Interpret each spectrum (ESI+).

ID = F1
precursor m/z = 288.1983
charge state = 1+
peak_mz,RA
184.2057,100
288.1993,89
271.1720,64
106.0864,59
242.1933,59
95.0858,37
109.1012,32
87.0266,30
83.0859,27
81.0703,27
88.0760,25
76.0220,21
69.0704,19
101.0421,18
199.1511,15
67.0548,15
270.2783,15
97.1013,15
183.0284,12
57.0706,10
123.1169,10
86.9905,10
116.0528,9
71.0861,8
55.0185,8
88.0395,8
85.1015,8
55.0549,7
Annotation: Tentatively 2-undecyl-1,3-thiazolidine-4-carboxylic Acid, CCCCCCCCCCCC1NC(C(=O)O)CS1 or a related isomer (C15H29NO2S, [M+H]+). Retention time: 827 s. CE 30.
Peaks:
  288.1993 C15H30NO2S+ (precursor)
  242.1933 C14H28NS+
  199.1511 C12H23S+
  184.2057 C12H26N+
  123.1169 C9H15+
  116.0528 C5H10NS+
  109.1012 C8H13+
  106.0864 C4H12NO2+
  101.0421 C5H9S+
  97.1013 C7H13+
  95.0858 C7H11+
  88.0760 C4H10NO+
  88.0395 C3H6NO2+
  87.0266 C4H7S+
  86.9905 C3H3OS+
  85.1015 C6H13+
  83.0859 C6H11+
  81.0703 C6H9+
  76.0220 C2H6NS+
  71.0861 C5H11+
  69.0704 C5H9+
  67.0548 C5H7+
  57.0706 C4H9+
  55.0549 C4H7+
  55.0185 C3H3O+
Chance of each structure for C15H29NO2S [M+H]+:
  56% 2-undecyl-1,3-thiazolidine-4-carboxylic Acid, CCCCCCCCCCCC1NC(C(=O)O)CS1
  10% 2-undecan-2-yl-1,3-thiazolidine-4-carboxylic acid, CCCCCCCCCC(C)C1NC(C(=O)O)CS1
  34% none of these

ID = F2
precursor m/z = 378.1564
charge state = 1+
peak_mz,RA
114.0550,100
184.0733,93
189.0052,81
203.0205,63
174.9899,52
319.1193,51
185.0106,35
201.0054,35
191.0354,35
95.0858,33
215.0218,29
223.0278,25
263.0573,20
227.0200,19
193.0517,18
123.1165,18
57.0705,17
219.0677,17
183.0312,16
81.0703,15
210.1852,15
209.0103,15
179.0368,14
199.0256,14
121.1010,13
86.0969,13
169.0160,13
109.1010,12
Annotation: Low-mass fragments fit 123.1165 C9H15+, 121.1010 C9H13+, 114.0550 C5H8NO2+, 109.1010 C8H13+, 95.0858 C7H11+, 86.0969 C5H12N+, 81.0703 C6H9+. Retention time: 829 s. CE 30.

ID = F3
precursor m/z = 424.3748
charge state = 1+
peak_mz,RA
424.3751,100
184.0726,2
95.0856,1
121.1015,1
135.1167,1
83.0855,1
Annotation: Low-mass fragments fit 135.1167 C10H15+, 121.1015 C9H13+, 95.0856 C7H11+, 83.0855 C6H11+. Retention time: 830 s. CE 30.

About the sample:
Sample origin: Mus musculus
Mass spectrometer: Thermo Q Exactive Orbitrap
Method: positive mode
Strain: C57BL/6
Material: kidney
Treatment: unilateral ischemia-reperfusion (UIR)
Time: day 21 after surgery
Project: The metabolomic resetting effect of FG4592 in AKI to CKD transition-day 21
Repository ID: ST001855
